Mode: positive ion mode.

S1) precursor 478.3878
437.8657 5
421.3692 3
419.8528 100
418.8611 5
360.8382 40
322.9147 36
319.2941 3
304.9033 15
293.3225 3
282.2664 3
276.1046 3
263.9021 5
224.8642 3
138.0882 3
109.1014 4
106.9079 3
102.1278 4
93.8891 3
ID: Tentative composition C29H52NO4+. A better scan would help confirm this. Much of the strong signal is not assigned to this ion. tR 82.6 min.

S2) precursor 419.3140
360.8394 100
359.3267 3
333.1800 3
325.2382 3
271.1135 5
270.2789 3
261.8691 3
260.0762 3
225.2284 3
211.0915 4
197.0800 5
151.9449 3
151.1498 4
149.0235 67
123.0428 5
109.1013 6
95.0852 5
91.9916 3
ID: Likely formula C26H42O4 ([M+H]+, ion C26H43O4+). tR 82.6 min.

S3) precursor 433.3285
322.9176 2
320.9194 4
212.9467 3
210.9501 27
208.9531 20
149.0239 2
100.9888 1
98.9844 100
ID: Tentative composition C27H45O4+. A better scan would help confirm this. Much of the strong signal is not assigned to this ion. tR 82.7 min.

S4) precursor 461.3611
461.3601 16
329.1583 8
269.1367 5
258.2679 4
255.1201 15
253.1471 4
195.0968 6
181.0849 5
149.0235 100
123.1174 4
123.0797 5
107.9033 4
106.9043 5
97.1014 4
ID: Tentatively 1-O-decyl 2-O-(9-methyldecyl) benzene-1,2-dicarboxylate, CCCCCCCCCCOC(=O)c1ccccc1C(=O)OCCCCCCCCC(C)C or a related isomer (C29H48O4, [M+H]+). Class: Benzene and substituted derivatives. A better scan would help confirm this. (p = 0.51). tR 82.8 min.
Assigned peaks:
  97.1014 C7H13+
  123.0797 C8H11O+
  123.1174 C9H15+
  149.0235 C8H5O3+
  181.0849 C10H13O3+
  461.3601 C29H49O4+ (precursor)
Candidates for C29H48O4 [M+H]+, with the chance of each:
  1-O-decyl 2-O-undecyl benzene-1,2-dicarboxylate, CCCCCCCCCCCOC(=O)c1ccccc1C(=O)OCCCCCCCCCC (0.22)
  CCCCCCCCCCCCCCOC(=O)c1ccccc1C(=O)OC(C(C)C)C(C)C (0.04)
  2-O-heptan-2-yl 1-O-tetradecyl benzene-1,2-dicarboxylate, CCCCCCCCCCCCCCOC(=O)c1ccccc1C(=O)OC(C)CCCCC (0.03)
  1-O-decyl 2-O-(9-methyldecyl) benzene-1,2-dicarboxylate, CCCCCCCCCCOC(=O)c1ccccc1C(=O)OCCCCCCCCC(C)C (0.03)
  not listed (0.68)

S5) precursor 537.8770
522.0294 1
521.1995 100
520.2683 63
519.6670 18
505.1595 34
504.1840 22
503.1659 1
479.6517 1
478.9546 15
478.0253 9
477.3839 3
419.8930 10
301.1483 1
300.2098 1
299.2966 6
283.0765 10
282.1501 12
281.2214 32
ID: Likely inorganic or metal-containing ion. A better scan would help confirm this. (p = 0.78). tR 82.9 min.

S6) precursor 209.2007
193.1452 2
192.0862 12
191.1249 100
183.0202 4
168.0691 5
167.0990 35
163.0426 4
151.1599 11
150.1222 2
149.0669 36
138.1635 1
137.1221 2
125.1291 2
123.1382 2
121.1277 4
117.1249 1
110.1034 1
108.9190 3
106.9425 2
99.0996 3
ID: The ion is C13H25N2+. A better scan would help confirm this. Much of the strong signal is not assigned to this ion. tR 83.0 min.

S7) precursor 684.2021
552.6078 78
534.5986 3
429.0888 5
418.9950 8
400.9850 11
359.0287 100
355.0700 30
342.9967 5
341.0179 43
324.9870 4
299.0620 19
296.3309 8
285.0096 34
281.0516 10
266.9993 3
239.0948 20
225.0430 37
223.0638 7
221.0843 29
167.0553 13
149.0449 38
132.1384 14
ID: Likely siloxane background ion. (p = 0.95). tR 83.0 min.

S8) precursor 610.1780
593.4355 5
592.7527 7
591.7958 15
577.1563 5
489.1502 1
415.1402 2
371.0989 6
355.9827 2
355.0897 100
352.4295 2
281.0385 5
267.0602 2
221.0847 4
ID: Candidate ion formulas, none certain: C27H32NO15+ (66% of fragment height). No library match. tR 83.2 min.

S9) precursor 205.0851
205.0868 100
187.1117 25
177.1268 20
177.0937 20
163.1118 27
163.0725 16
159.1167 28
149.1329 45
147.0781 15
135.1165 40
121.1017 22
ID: The ion is C12H13O3+. A better scan would help confirm this. tR 83.3 min.

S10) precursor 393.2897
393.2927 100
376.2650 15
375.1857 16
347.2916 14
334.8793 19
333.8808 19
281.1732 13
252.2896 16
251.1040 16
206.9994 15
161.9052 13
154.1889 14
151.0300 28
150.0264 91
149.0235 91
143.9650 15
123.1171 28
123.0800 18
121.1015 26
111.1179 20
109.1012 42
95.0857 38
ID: Precursor loses NH3 to 376.2650. Fragments with one fitting formula: 123.1171 C9H15+, 121.1015 C9H13+, 111.1179 C8H15+, 109.1012 C8H13+, 95.0857 C7H11+. Formula: undetermined. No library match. tR 83.5 min.

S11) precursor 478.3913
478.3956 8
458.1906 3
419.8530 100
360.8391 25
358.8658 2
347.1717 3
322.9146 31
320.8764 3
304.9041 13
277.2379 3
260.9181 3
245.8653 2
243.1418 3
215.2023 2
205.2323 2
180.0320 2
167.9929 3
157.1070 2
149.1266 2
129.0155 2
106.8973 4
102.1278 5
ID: Tentative composition C29H52NO4+. A better scan would help confirm this. Much of the strong signal is not assigned to this ion. tR 83.7 min.

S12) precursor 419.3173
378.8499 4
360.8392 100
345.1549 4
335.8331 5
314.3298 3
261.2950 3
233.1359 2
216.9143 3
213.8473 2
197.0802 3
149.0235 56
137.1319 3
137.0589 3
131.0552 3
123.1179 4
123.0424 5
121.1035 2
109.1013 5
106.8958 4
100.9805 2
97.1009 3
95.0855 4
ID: Likely formula C26H42O4 ([M+H]+, ion C26H43O4+). Much of the strong signal is not assigned to this ion. tR 83.8 min.

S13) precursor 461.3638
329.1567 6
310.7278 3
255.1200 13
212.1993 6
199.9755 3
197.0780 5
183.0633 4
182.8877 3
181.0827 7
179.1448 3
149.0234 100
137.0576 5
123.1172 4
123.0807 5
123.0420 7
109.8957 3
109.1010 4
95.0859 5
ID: Likely formula C29H48O4 ([M+H]+, ion C29H49O4+). Class: Benzene and substituted derivatives. A better scan would help confirm this. (p = 0.86). tR 83.9 min.
Assigned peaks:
  95.0859 C7H11+
  123.0807 C8H11O+
  123.1172 C9H15+
  149.0234 C8H5O3+
Candidates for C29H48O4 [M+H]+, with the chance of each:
  1-O-decyl 2-O-undecyl benzene-1,2-dicarboxylate, CCCCCCCCCCCOC(=O)c1ccccc1C(=O)OCCCCCCCCCC (0.13)
  2-henicosoxycarbonylbenzoic acid, CCCCCCCCCCCCCCCCCCCCCOC(=O)c1ccccc1C(=O)O (0.08)
  not listed (0.79)

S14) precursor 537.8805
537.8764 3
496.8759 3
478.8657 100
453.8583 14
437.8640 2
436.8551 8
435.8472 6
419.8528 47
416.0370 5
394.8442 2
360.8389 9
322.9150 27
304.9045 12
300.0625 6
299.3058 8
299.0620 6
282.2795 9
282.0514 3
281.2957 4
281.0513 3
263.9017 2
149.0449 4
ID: Likely inorganic or metal-containing ion. (p = 0.80). tR 84.1 min.

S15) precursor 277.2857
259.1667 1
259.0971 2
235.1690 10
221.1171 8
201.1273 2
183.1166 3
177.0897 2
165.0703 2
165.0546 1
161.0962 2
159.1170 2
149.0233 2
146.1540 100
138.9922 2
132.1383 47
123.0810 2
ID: Fragments with one fitting formula: 146.1540 C8H20NO+, 132.1383 C7H18NO+. Formula: undetermined. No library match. tR 84.3 min.

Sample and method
Sample origin: Homo sapiens
Instrument: LTQ Orbitrap Velos
Treatment: mock infection (control)
Time: 24 h
Material: primary lung fibroblasts
Method: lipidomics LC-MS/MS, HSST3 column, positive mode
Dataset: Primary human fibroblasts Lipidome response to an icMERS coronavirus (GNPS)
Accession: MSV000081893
